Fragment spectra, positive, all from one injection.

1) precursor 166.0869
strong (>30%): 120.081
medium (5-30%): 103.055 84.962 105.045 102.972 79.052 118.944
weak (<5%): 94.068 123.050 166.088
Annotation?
[M+H]+ of C9H11NO2; best candidate, uncertain: Phenylalanine, NC(Cc1ccccc1)C(=O)O. A better scan would help confirm this. Retention 1.5 min.
Peak formulas, by exact mass: 166.088 = precursor; 120.081 = C8H10N+ (CH2O2 lost); 103.055 = C8H7+ (CH5NO2 lost)
Ranked candidates for C9H11NO2 [M+H]+: Phenylalanine, NC(Cc1ccccc1)C(=O)O, p=0.65; other, p=0.35

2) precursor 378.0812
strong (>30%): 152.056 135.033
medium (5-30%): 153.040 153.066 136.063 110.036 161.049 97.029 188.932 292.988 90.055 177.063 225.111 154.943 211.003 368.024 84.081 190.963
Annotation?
Tentative composition C11H17N5O8P+. Retention 1.1 min.
Peak formulas, by exact mass: 177.063 = C4H9N4O4+; 153.066 = C7H9N2O2+; 97.029 = C5H5O2+; 90.055 = C3H8NO2+; 84.081 = C5H10N+
Ranked candidates for C11H16N5O8P [M+H]+: CC1(O)C(O)C(COP(=O)(O)O)OC1n1cnc2c(=O)[nH]c(N)nc21, p=0.05; COP(=O)(O)OCC1OC(n2cnc3c(=O)[nH]c(N)nc32)C(O)C1O, p=0.04; COC1C(OP(=O)(O)O)C(CO)OC1n1cnc2c(=O)[nH]c(N)nc21, p=0.04; COP(=O)(O)OC1C(O)C(CO)OC1n1cnc2c(=O)[nH]c(N)nc21, p=0.04; COC1C(COP(=O)(O)O)OC(n2cnc3c(=O)[nH]c(N)nc32)C1O, p=0.03; other, p=0.80

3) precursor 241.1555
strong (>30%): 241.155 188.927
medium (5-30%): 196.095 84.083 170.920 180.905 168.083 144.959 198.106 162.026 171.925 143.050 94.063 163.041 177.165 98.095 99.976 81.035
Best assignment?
Low-mass fragments fit 84.083 C5H10N+, 81.035 C5H5O+. Possible markers: 84.083 (lysine or pipecolate immonium). Retention 1.3 min.

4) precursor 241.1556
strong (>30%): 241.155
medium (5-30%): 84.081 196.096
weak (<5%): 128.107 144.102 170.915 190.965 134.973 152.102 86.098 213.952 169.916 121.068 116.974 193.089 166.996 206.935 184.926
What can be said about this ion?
Tentative composition C12H21N2O3+. A better scan would help confirm this. Retention 1.0 min.

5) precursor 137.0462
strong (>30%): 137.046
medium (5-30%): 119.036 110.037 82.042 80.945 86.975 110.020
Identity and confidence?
Likely formula C5H4N4O ([M+H]+, ion C5H5N4O+). Retention 1.3 min.
Peak formulas, by exact mass: 137.046 = precursor; 119.036 = C5H3N4+ (H2O lost); 110.037 = C4H4N3O+ (HCN lost); 82.042 = C3H4N3+ (C2HNO lost)

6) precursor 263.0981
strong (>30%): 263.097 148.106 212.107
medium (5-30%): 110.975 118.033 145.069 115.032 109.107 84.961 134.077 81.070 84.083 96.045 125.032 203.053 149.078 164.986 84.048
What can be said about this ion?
Tentative composition C12H15N4OS+. A better scan would help confirm this. Retention 1.5 min.

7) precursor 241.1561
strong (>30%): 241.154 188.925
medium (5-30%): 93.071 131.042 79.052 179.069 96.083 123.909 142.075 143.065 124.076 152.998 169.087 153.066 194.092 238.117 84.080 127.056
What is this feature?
Low-mass fragments fit 93.071 C7H9+, 84.080 C5H10N+. Possible markers: 84.080 (lysine or pipecolate immonium). Retention 1.3 min.

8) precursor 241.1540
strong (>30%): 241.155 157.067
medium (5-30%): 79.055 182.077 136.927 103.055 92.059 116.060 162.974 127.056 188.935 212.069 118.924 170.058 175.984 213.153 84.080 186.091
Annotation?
Low-mass fragments fit 84.080 C5H10N+, 79.055 C6H7+. Possible markers: 84.080 (lysine or pipecolate immonium). Retention 1.4 min.

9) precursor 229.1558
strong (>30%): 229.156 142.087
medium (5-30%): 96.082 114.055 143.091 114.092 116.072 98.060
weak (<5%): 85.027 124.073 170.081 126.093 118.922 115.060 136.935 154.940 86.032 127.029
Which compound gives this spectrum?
[M]+ of C11H21N2O3; best candidate, uncertain: Tmap, CC(C(=O)N1CCCC1C(=O)[O-])[N+](C)(C)C. Retention 0.9 min.
Peak formulas, by exact mass: 229.156 = precursor; 142.087 = C7H12NO2+ (C4H9NO lost); 116.072 = C5H10NO2+; 114.092 = C6H12NO+; 114.055 = C5H8NO2+; 98.060 = C5H8NO+; 96.082 = C6H10N+
Ranked candidates: Tmap, CC(C(=O)N1CCCC1C(=O)[O-])[N+](C)(C)C as [M]+, p=0.69; C[N+](C)(C)CCC(=O)N1CCCC1C(=O)O as [M]+ (in silico), p=0.03; other, p=0.28

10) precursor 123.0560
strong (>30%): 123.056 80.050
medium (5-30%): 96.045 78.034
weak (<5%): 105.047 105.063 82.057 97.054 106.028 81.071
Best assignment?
[M+H]+ of C6H6N2O, probably Nicotinamide, NC(=O)c1cccnc1. Retention 0.9 min.
Peak formulas, by exact mass: 123.056 = precursor; 105.047 = C6H5N2+ (H2O lost); 96.045 = C5H6NO+ (HCN lost); 80.050 = C5H6N+ (HNCO lost); 78.034 = C5H4N+ (CH3NO lost)
Ranked candidates for C6H6N2O [M+H]+: Nicotinamide, NC(=O)c1cccnc1, p=0.90; other, p=0.10

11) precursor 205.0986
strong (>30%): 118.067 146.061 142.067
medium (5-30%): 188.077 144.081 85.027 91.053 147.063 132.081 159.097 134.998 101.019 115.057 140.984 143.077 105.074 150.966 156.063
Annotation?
Likely formula C11H12N2O2 ([M+H]+, ion C11H13N2O2+). Retention 1.5 min.
Peak formulas, by exact mass: 146.061 = C9H8NO+ (C2H5NO lost); 144.081 = C10H10N+ (CH3NO2 lost); 142.067 = C10H8N+ (CH5NO2 lost); 132.081 = C9H10N+ (C2H3NO2 lost); 118.067 = C8H8N+ (C3H5NO2 lost); 91.053 = C7H7+
Ranked candidates for C11H12N2O2 [M+H]+: Tryptophan, NC(Cc1c[nH]c2ccccc12)C(=O)O, p=0.26; other, p=0.74

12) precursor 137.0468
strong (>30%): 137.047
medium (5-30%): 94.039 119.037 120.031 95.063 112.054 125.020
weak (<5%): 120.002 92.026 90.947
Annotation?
Likely formula C5H4N4O ([M+H]+, ion C5H5N4O+). Retention 1.3 min.
Peak formulas, by exact mass: 137.047 = precursor; 119.037 = C5H3N4+ (H2O lost); 94.039 = C4H4N3+ (HNCO lost); 92.026 = C4H2N3+ (CH3NO lost)
Ranked candidates for C5H4N4O [M+H]+: 2-Hydroxypurine, O=c1ncc2[nH]cnc2[nH]1, p=0.15; 8H-purin-2-ol, Oc1ncc2c(n1)=NCN=2, p=0.05; 9-hydroxypurine, On1cnc2cncnc21, p=0.04; other, p=0.76

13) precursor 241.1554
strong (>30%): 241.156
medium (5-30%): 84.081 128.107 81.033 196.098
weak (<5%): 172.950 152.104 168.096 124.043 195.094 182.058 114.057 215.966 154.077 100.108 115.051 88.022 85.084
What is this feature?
Tentative composition C12H21N2O3+. Retention 1.0 min.
Peak formulas, by exact mass: 241.156 = precursor; 196.098 = C10H14NO3+ (C2H7N lost); 128.107 = C7H14NO+; 115.051 = C4H7N2O2+; 114.057 = C5H8NO2+; 84.081 = C5H10N+; 81.033 = C5H5O+

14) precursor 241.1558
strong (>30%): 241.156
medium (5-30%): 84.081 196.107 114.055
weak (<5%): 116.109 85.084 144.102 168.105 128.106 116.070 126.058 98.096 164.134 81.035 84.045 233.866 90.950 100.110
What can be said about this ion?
Likely formula C12H20N2O3 ([M+H]+, ion C12H21N2O3+). A better scan would help confirm this. Retention 1.0 min.
Peak formulas, by exact mass: 241.156 = precursor; 144.102 = C7H14NO2+ (C5H7NO lost); 116.109 = C6H14NO+; 116.070 = C5H10NO2+; 114.055 = C5H8NO2+; 98.096 = C6H12N+; 84.081 = C5H10N+; 84.045 = C4H6NO+; 81.035 = C5H5O+

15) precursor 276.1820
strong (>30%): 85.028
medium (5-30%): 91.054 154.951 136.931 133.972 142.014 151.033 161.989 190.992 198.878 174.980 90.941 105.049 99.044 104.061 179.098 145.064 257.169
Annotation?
Tentative composition C13H26NO5+. A better scan would help confirm this. Retention 1.1 min.
Peak formulas, by exact mass: 99.044 = C5H7O2+; 91.054 = C7H7+; 85.028 = C4H5O2+

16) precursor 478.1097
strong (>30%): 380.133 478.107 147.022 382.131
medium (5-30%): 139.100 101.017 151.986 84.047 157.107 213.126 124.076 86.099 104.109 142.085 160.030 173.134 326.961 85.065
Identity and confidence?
Precursor loses H3PO4 to 380.133. Low-mass fragments fit 86.099 C5H12N+. Possible markers: 86.099 (leucine or isoleucine immonium). Retention 1.5 min.

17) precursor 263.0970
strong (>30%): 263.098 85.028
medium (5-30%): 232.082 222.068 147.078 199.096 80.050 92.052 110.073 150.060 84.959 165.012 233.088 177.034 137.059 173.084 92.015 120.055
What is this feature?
Tentative composition C12H15N4OS+. Retention 1.1 min.

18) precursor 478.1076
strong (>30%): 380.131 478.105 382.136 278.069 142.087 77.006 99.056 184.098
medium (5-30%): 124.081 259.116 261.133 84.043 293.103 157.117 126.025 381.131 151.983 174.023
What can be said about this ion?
Precursor loses H3PO4 to 380.131. Low-mass fragments fit 99.056 C4H7N2O+. Retention 1.5 min.

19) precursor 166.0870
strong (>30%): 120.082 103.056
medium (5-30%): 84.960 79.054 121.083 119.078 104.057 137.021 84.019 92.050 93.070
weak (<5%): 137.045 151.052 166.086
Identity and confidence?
[M+H]+ of C9H11NO2, probably Phenylalanine, NC(Cc1ccccc1)C(=O)O. Retention 1.6 min.
Peak formulas, by exact mass: 166.086 = precursor; 120.082 = C8H10N+ phenylalanine immonium; 103.056 = C8H7+ (CH5NO2 lost); 93.070 = C7H9+ (C2H3NO2 lost); 92.050 = C6H6N+ (C3H6O2 lost); 79.054 = C6H7+ (C3H5NO2 lost)
Ranked candidates for C9H11NO2 [M+H]+: Phenylalanine, NC(Cc1ccccc1)C(=O)O, p=0.89; other, p=0.11

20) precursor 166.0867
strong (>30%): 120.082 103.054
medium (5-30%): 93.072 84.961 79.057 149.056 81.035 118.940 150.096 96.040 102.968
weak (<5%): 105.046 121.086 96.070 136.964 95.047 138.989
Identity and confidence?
[M+H]+ of C9H11NO2, probably Phenylalanine, NC(Cc1ccccc1)C(=O)O. A better scan would help confirm this. Retention 1.5 min.
Peak formulas, by exact mass: 120.082 = C8H10N+ phenylalanine immonium; 103.054 = C8H7+ (CH5NO2 lost); 93.072 = C7H9+ (C2H3NO2 lost); 81.035 = C5H5O+ (C4H7NO lost)
Ranked candidates for C9H11NO2 [M+H]+: Phenylalanine, NC(Cc1ccccc1)C(=O)O, p=0.73; other, p=0.27

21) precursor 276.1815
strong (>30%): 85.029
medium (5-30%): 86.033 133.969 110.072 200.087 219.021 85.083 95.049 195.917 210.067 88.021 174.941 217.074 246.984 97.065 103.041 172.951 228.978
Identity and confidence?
Tentative composition C13H26NO5+. A better scan would help confirm this. Retention 1.1 min.
Peak formulas, by exact mass: 103.041 = C4H7O3+; 97.065 = C6H9O+; 95.049 = C6H7O+; 85.029 = C4H5O2+

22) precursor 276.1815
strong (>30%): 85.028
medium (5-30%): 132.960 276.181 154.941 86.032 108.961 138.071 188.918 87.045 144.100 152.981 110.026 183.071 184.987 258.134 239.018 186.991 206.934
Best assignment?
Tentative composition C13H26NO5+. A better scan would help confirm this. Some main peaks are unassigned, so the spectrum may be mixed. Retention 1.1 min.

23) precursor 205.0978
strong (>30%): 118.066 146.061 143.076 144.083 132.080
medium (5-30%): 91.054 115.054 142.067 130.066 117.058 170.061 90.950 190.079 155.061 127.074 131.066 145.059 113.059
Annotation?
[M+H]+ of C11H12N2O2; best candidate, uncertain: Tryptophan, NC(Cc1c[nH]c2ccccc12)C(=O)O. Retention 1.6 min.
Peak formulas, by exact mass: 170.061 = C11H8NO+ (H2O + NH3 lost); 155.061 = C10H7N2+ (CH6O2 lost); 146.061 = C9H8NO+ (C2H5NO lost); 144.083 = C10H10N+ (CH3NO2 lost); 142.067 = C10H8N+ (CH5NO2 lost); 132.080 = C9H10N+ (C2H3NO2 lost); 130.066 = C9H8N+ (C2H5NO2 lost); 118.066 = C8H8N+ (C3H5NO2 lost); 115.054 = C9H7+ (C2H6N2O2 lost); 91.054 = C7H7+
Ranked candidates for C11H12N2O2 [M+H]+: Tryptophan, NC(Cc1c[nH]c2ccccc12)C(=O)O, p=0.68; other, p=0.32

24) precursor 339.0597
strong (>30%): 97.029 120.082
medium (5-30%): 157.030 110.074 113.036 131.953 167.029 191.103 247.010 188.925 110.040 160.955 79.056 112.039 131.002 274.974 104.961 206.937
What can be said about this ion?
Low-mass fragments fit 120.082 C8H10N+, 79.056 C6H7+. Possible markers: 120.082 (phenylalanine immonium). Retention 1.0 min.

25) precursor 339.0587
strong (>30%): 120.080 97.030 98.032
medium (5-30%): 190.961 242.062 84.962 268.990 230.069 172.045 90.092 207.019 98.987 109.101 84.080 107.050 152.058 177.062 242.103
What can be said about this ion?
Precursor loses C5H8O4 to 207.019. Low-mass fragments fit 90.092 C4H12NO+, 84.080 C5H10N+. Possible markers: 84.080 (lysine or pipecolate immonium). Retention 1.0 min.

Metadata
Organism or sample type: Mus musculus
Instrument: maXis
Study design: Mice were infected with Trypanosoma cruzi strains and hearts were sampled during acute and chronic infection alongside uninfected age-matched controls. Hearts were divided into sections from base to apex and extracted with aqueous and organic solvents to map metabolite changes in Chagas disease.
Health: uninfected control
Material: heart tissue
Title: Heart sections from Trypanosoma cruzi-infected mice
